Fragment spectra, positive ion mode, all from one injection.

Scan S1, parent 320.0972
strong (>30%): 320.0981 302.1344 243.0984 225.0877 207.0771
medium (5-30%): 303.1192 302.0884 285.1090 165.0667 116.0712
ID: Best ion formula, uncertain: C12H18NO9+. The call may need more than this one scan. Much of the strong signal is not assigned to this ion. Retention 1.6 min.

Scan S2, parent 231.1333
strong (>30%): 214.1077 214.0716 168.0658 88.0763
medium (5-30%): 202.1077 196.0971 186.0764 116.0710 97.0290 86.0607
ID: Best ion formula, uncertain: C10H19N2O4+. Retention 1.6 min.
Peaks: 214.1077 C10H16NO4+ loss of NH3; 202.1077 C9H16NO4+ loss of CH3N; 196.0971 C10H14NO3+ loss of H2O + NH3; 186.0764 C8H12NO4+ loss of C2H7N; 168.0658 C8H10NO3+ loss of C2H9NO; 116.0710 C5H10NO2+ loss of C5H9NO2; 97.0290 C5H5O2+ loss of C5H14N2O2; 88.0763 C4H10NO+ loss of C6H9NO3; 86.0607 C4H8NO+ loss of C6H11NO3

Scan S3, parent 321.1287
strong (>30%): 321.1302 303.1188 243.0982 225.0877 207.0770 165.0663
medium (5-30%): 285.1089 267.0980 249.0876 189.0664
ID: Tentatively Fructosazine, OCC(O)C(O)C(O)c1cnc(C(O)C(O)C(O)CO)cn1 or a related isomer (C12H20N2O8, [M+H]+). Likely class: Diazines. Retention 1.6 min.
Chance of each structure for C12H20N2O8 [M+H]+: Fructosazine, OCC(O)C(O)C(O)c1cnc(C(O)C(O)C(O)CO)cn1, p=0.11; not listed, p=0.89
Peaks: 321.1302 C12H21N2O8+ precursor; 285.1089 C12H17N2O6+ loss of 2 H2O; 267.0980 C12H15N2O5+ loss of 3 H2O; 249.0876 C12H13N2O4+ loss of H8O4; 243.0982 C10H15N2O5+ loss of C2H6O3; 225.0877 C10H13N2O4+ loss of C2H8O4; 207.0770 C10H11N2O3+ loss of C2H10O5; 189.0664 C10H9N2O2+ loss of C2H12O6; 165.0663 C8H9N2O2+ loss of C4H12O6

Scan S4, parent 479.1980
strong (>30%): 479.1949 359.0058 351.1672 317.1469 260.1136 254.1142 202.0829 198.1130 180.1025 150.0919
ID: Likely formula C18H30N4O11 ([M+H]+, ion C18H31N4O11+). Retention 1.6 min.
Peaks: 317.1469 C12H21N4O6+ loss of C6H10O5; 260.1136 C11H18NO6+; 254.1142 C11H16N3O4+; 202.0829 C7H12N3O4+; 198.1130 C10H16NO3+; 180.1025 C10H14NO2+; 150.0919 C9H12NO+

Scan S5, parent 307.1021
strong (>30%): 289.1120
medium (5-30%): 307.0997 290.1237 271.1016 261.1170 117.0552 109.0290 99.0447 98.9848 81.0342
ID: Ion formula C12H19O9+; adduct and structure open. Another ion of the same compound would help confirm this. Much of the strong signal is not assigned to this ion. Retention 1.6 min.

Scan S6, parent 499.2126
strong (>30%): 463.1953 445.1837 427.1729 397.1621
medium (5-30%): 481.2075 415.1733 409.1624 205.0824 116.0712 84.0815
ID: Likely formula C19H34N2O13 ([M+H]+, ion C19H35N2O13+). Retention 1.6 min.
Peaks: 463.1953 C19H31N2O11+ loss of 2 H2O; 445.1837 C19H29N2O10+ loss of 3 H2O; 427.1729 C19H27N2O9+ loss of H8O4; 415.1733 C18H27N2O9+ loss of CH8O4; 409.1624 C19H25N2O8+ loss of H10O5; 397.1621 C18H25N2O8+ loss of CH10O5; 205.0824 C7H13N2O5+; 116.0712 C5H10NO2+; 84.0815 C5H10N+

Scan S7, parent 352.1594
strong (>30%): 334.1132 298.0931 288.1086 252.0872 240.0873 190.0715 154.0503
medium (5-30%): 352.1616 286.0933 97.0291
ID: Best ion formula, uncertain: C14H26NO9+. Another ion of the same compound would help confirm this. Retention 1.6 min.
Peaks: 352.1616 C14H26NO9+ precursor; 288.1086 C12H18NO7+ loss of C2H8O2; 286.0933 C12H16NO7+ loss of C2H10O2; 252.0872 C12H14NO5+ loss of C2H12O4; 240.0873 C11H14NO5+ loss of C3H12O4; 190.0715 C7H12NO5+ loss of C7H14O4; 154.0503 C7H8NO3+ loss of C7H18O6; 97.0291 C5H5O2+

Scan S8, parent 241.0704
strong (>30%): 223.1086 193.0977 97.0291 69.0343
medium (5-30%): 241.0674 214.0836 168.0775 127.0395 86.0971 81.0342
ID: Low-mass fragments fit 168.0775 C7H10N3O2+, 127.0395 C6H7O3+, 97.0291 C5H5O2+, 81.0342 C5H5O+, 69.0343 C4H5O+. Retention 1.6 min.

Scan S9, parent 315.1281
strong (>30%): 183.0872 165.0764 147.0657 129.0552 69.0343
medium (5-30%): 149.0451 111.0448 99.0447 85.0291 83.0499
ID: Precursor loses C5H8O4 to 183.0872. Low-mass fragments fit 149.0451 C5H9O5+, 129.0552 C6H9O3+, 111.0448 C6H7O2+, 99.0447 C5H7O2+, 85.0291 C4H5O2+, 83.0499 C5H7O+, 69.0343 C4H5O+. Retention 1.6 min.

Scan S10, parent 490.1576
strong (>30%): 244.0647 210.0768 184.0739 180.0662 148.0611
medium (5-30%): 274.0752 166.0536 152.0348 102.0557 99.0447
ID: Candidate ion formulas, none certain: C19H29N3O10P+, score 0.20. Precursor loses C12H20O10 to 166.0536. Low-mass fragments fit 148.0611 C5H10NO4+, 102.0557 C4H8NO2+, 99.0447 C5H7O2+. Retention 1.6 min.

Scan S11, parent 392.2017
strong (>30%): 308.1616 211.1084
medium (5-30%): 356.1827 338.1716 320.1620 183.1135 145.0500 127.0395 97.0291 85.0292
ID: Best ion formula, uncertain: C16H30N3O8+. Retention 1.6 min.
Peaks: 356.1827 C16H26N3O6+ loss of 2 H2O; 338.1716 C16H24N3O5+ loss of 3 H2O; 320.1620 C16H22N3O4+ loss of H8O4; 308.1616 C15H22N3O4+ loss of CH8O4; 211.1084 C10H15N2O3+ loss of C6H15NO5; 183.1135 C9H15N2O2+; 145.0500 C6H9O4+; 127.0395 C6H7O3+; 97.0291 C5H5O2+; 85.0292 C4H5O2+

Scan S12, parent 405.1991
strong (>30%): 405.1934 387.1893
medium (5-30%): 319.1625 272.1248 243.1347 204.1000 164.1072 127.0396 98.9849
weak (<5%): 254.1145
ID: Candidate ion formulas, none certain: C16H29N4O8+, score 0.11. Low-mass fragments fit 127.0396 C6H7O3+. Retention 1.6 min.

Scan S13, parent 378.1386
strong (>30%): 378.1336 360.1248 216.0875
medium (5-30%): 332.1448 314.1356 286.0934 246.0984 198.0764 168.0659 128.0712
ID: Precursor loses C5H8O4 to 246.0984, C6H10O5 to 216.0875, C6H12O6 to 198.0764. Low-mass fragments fit 128.0712 C6H10NO2+. Retention 1.6 min.

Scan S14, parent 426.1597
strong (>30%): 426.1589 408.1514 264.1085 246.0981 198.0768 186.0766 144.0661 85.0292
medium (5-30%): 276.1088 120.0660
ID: Best ion formula, uncertain: C16H28NO12+. Retention 1.6 min.
Peaks: 426.1589 C16H28NO12+ precursor; 408.1514 C16H26NO11+ loss of H2O; 276.1088 C11H18NO7+ loss of C5H10O5; 264.1085 C10H18NO7+ loss of C6H10O5; 246.0981 C10H16NO6+ loss of C6H12O6; 198.0768 C9H12NO4+; 186.0766 C8H12NO4+; 144.0661 C6H10NO3+; 120.0660 C4H10NO3+; 85.0292 C4H5O2+

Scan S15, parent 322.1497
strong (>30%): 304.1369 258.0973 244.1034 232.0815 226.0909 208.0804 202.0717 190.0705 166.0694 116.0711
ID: Precursor loses C6H6 to 244.1034. Low-mass fragments fit 116.0711 C5H10NO2+. Retention 1.6 min.

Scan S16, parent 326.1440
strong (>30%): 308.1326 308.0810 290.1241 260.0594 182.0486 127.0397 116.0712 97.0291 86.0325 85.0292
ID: Likely formula C12H23NO9 ([M+H]+, ion C12H24NO9+). Retention 1.6 min.
Peaks: 290.1241 C12H20NO7+ loss of 2 H2O; 127.0397 C6H7O3+ loss of C6H17NO6; 116.0712 C5H10NO2+; 97.0291 C5H5O2+; 85.0292 C4H5O2+

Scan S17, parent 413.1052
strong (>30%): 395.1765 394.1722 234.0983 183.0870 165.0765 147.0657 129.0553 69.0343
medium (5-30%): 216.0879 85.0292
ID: Low-mass fragments fit 165.0765 C6H13O5+, 129.0553 C6H9O3+, 85.0292 C4H5O2+, 69.0343 C4H5O+. Retention 1.6 min.

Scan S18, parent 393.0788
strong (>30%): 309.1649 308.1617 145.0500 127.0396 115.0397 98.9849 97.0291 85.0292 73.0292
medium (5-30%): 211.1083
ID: Low-mass fragments fit 127.0396 C6H7O3+, 115.0397 C5H7O3+, 97.0291 C5H5O2+, 85.0292 C4H5O2+, 73.0292 C3H5O2+. Retention 1.6 min.

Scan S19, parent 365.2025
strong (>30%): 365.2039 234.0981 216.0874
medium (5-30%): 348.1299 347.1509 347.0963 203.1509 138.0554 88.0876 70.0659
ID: Precursor loses C6H10O5 to 203.1509. Low-mass fragments fit 138.0554 C7H8NO2+, 88.0876 C3H10N3+, 70.0659 C4H8N+. Retention 1.6 min.

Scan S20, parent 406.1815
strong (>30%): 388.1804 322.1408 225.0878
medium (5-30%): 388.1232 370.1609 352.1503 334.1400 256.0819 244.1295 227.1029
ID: Precursor loses C6H10O5 to 244.1295. Retention 1.6 min.

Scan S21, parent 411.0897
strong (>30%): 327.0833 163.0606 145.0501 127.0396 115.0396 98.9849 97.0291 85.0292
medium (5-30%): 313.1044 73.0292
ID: Low-mass fragments fit 127.0396 C6H7O3+, 115.0396 C5H7O3+, 97.0291 C5H5O2+, 85.0292 C4H5O2+, 73.0292 C3H5O2+. Retention 1.6 min.

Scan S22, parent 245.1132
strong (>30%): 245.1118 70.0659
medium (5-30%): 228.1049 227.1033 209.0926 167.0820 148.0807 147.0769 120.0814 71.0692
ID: Precursor loses H2O to 227.1033, 2 H2O to 209.0926. Low-mass fragments fit 167.0820 C8H11N2O2+, 147.0769 C5H11N2O3+, 120.0814 C8H10N+, 70.0659 C4H8N+. Retention 1.6 min.

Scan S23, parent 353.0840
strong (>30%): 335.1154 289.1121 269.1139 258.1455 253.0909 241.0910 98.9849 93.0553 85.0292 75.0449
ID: Best ion formula, uncertain: C14H18NaO9+. Retention 1.6 min.

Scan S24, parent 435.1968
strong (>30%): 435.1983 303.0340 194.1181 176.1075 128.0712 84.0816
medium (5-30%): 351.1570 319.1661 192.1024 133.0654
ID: Best ion formula, uncertain: C18H31N2O10+. Another ion of the same compound would help confirm this. Retention 1.6 min.
Peaks: 435.1983 C18H31N2O10+ precursor; 351.1570 C17H23N2O6+ loss of CH8O4; 319.1661 C17H23N2O4+ loss of CH8O6; 194.1181 C11H16NO2+; 192.1024 C11H14NO2+; 176.1075 C11H14NO+; 133.0654 C9H9O+; 128.0712 C6H10NO2+; 84.0816 C5H10N+

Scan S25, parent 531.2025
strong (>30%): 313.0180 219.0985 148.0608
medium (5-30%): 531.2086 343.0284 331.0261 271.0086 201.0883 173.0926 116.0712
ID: Best ion formula, uncertain: C19H35N2O15+. Retention 1.6 min.
Peaks: 531.2086 C19H35N2O15+ precursor; 343.0284 C8H11N2O13+ loss of C11H24O2; 331.0261 C7H11N2O13+; 219.0985 C8H15N2O5+; 201.0883 C8H13N2O4+; 173.0926 C7H13N2O3+; 148.0608 C5H10NO4+; 116.0712 C5H10NO2+

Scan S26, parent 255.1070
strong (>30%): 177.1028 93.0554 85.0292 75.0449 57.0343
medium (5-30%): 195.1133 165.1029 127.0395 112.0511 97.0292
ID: Precursor loses C6H10O5 to 93.0554, C6H12O6 to 75.0449. Low-mass fragments fit 127.0395 C6H7O3+, 112.0511 C4H6N3O+, 97.0292 C5H5O2+, 93.0554 C3H9O3+, 85.0292 C4H5O2+, 75.0449 C3H7O2+, 57.0343 C3H5O+. Retention 1.6 min.

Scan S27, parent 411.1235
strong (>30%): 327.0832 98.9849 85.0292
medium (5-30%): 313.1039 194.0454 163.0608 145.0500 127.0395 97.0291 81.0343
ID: Low-mass fragments fit 163.0608 C6H11O5+, 127.0395 C6H7O3+, 97.0291 C5H5O2+, 85.0292 C4H5O2+, 81.0343 C5H5O+. Retention 1.6 min.

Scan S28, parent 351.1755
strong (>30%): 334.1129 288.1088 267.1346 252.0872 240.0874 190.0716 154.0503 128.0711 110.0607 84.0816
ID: Likely formula C14H26N2O8 ([M+H]+, ion C14H27N2O8+). Retention 1.6 min.
Peaks: 288.1088 C12H18NO7+ loss of C2H9NO; 267.1346 C13H19N2O4+ loss of CH8O4; 252.0872 C12H14NO5+ loss of C2H13NO3; 240.0874 C11H14NO5+ loss of C3H13NO3; 190.0716 C7H12NO5+ loss of C7H15NO3; 154.0503 C7H8NO3+ loss of C7H19NO5; 128.0711 C6H10NO2+; 110.0607 C6H8NO+; 84.0816 C5H10N+

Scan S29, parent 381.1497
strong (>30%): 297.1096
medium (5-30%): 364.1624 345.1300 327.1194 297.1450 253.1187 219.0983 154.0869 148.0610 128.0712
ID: Best ion formula, uncertain: C14H25N2O10+. Another ion of the same compound would help confirm this. Retention 1.6 min.
Peaks: 345.1300 C14H21N2O8+ loss of 2 H2O; 327.1194 C14H19N2O7+ loss of 3 H2O; 297.1096 C13H17N2O6+ loss of CH8O4; 253.1187 C12H17N2O4+ loss of C2H8O6; 219.0983 C8H15N2O5+ loss of C6H10O5; 154.0869 C8H12NO2+; 148.0610 C5H10NO4+; 128.0712 C6H10NO2+

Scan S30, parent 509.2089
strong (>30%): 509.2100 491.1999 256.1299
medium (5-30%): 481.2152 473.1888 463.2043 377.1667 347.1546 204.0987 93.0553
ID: Candidate ion formulas, none certain: C19H33N4O12+, score 0.39. Precursor loses H2O to 491.1999, CO to 481.2152, 2 H2O to 473.1888, CH2O2 to 463.2043. Low-mass fragments fit 93.0553 C3H9O3+. Retention 1.6 min.

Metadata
Source given for the study: cereal vinegar sediment (food)
MS platform: Q Exactive HF-X
Study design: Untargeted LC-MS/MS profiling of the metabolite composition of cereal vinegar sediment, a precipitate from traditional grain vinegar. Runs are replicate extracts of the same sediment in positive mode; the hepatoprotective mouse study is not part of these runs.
Preparation in this study: 100 mg sediment extracted with 80% methanol containing 2-chlorophenylalanine, bead grinding, ultrasonication, centrifugation, 0.22 um filtration. Vanquish UHPLC, HSS T3 column, Q Exactive HF-X, positive mode, DDA HCD.
Sample metadata: material: cereal vinegar sediment; extract: 80% methanol; method: positive mode, HSS T3, Q Exactive HF-X
Study: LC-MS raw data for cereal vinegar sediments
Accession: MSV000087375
